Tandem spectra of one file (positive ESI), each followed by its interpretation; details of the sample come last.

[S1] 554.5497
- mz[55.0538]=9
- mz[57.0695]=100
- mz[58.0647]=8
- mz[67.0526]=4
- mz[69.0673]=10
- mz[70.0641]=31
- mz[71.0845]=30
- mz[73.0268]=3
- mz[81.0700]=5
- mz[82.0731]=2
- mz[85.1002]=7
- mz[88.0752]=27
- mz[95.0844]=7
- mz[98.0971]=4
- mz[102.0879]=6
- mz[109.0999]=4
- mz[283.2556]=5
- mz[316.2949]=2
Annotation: Tentative composition C35H72NO3+. Confidence 0.88. RT 3.4 min.
Peaks: 55.0538 = C4H7+ | 57.0695 = C4H9+ | 67.0526 = C5H7+ | 71.0845 = C5H11+ | 81.0700 = C6H9+ | 85.1002 = C6H13+ | 95.0844 = C7H11+ | 109.0999 = C8H13+

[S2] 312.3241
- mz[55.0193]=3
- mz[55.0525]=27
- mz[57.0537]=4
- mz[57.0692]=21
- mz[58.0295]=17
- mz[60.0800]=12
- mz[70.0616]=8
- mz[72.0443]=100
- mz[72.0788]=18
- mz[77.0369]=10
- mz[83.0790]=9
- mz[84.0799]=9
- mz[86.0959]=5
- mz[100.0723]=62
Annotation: Likely formula C20H41NO ([M+H]+, ion C20H42NO+). Likely class: Fatty Acyls. Confidence 0.85. RT 3.5 min.
Peaks: 55.0525 = C4H7+ | 57.0692 = C4H9+ | 58.0295 = C2H4NO+ | 60.0800 = C3H10N+ | 72.0443 = C3H6NO+ | 84.0799 = C5H10N+ | 86.0959 = C5H12N+

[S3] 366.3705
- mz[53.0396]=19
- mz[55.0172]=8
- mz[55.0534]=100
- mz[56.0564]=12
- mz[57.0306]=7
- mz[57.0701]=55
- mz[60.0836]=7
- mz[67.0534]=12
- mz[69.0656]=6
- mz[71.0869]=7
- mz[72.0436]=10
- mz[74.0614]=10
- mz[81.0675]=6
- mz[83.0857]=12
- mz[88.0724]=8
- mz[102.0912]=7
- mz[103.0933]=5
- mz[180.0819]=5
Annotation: Ranked ion formulas (unconfirmed): C24H48NO+, score 0.70. The first would be C24H47NO as [M+H]+. Under C24H48NO+: fragments: 102.0912 C5H12NO+, 83.0857 C6H11+, 74.0614 C3H8NO+, 72.0436 C3H6NO+, 71.0869 C5H11+, 67.0534 C5H7+, 57.0701 C4H9+, 55.0534 C4H7+, 55.0172 C3H3O+, 53.0396 C4H5+. RT 3.4 min.

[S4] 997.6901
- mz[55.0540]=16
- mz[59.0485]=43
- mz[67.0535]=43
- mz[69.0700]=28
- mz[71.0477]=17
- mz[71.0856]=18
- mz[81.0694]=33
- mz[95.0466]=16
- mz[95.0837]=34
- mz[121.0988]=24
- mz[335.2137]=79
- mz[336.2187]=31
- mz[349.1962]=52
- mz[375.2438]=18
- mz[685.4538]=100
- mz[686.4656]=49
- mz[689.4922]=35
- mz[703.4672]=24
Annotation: Tentative composition C57H98NaO12+. Confidence 0.73. RT 3.4 min.
Peaks: 55.0540 = C4H7+ | 59.0485 = C3H7O+ | 67.0535 = C5H7+ | 69.0700 = C5H9+ | 71.0477 = C4H7O+ | 71.0856 = C5H11+ | 81.0694 = C6H9+ | 95.0466 = C4H8NaO+

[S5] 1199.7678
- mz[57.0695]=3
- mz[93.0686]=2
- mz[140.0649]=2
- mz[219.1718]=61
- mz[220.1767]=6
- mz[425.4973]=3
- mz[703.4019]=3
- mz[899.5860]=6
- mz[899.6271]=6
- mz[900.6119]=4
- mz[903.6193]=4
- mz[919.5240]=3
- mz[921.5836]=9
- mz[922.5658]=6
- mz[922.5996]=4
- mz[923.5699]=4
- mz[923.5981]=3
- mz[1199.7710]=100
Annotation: [M+Na]+ of C73H108O12, probably Antioxidant 1010, CC(C)(C)c1cc(CCC(=O)OCC(COC(=O)CCc2cc(C(C)(C)C)c(O)c(C(C)(C)C)c2)(COC(=O)CCc2cc(C(C)(C)C)c(O)c(C(C)(C)C)c2)COC(=O)CCc2cc(C(C)(C)C)c(O)c(C(C)(C)C)c2)cc(C(C)(C)C)c1O. Likely class: Carboxylic acids and derivatives. Confidence 0.87. RT 3.4 min.
Peaks: 57.0695 = C4H9+ from *C(C)(C)C | 1199.7710 = C73H108NaO12+ precursor
Chance of each structure for C73H108O12 [M+Na]+: Antioxidant 1010, CC(C)(C)c1cc(CCC(=O)OCC(COC(=O)CCc2cc(C(C)(C)C)c(O)c(C(C)(C)C)c2)(COC(=O)CCc2cc(C(C)(C)C)c(O)c(C(C)(C)C)c2)COC(=O)CCc2cc(C(C)(C)C)c(O)c(C(C)(C)C)c2)cc(C(C)(C)C)c1O, p=0.87 | none of these, p=0.13

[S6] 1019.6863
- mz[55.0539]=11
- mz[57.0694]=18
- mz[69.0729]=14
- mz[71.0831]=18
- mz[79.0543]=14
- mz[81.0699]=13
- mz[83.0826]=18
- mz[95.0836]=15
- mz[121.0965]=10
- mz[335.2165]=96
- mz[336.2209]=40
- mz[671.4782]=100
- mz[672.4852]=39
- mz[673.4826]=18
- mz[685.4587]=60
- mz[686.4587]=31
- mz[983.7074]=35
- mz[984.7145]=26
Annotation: Precursor loses HCl to 983.7074. Fragments with one fitting formula: 81.0699 C6H9+, 79.0543 C6H7+, 57.0694 C4H9+, 55.0539 C4H7+. RT 3.5 min.

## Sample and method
Source: Antarctic bacteria
Instrument: Agilent QTOF
Treatment: lipopolysaccharide (LPS)
Medium: IMA
Study: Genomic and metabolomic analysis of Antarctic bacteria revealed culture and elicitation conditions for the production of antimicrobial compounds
Tags: Metabolome, Antarctic, Bacteria
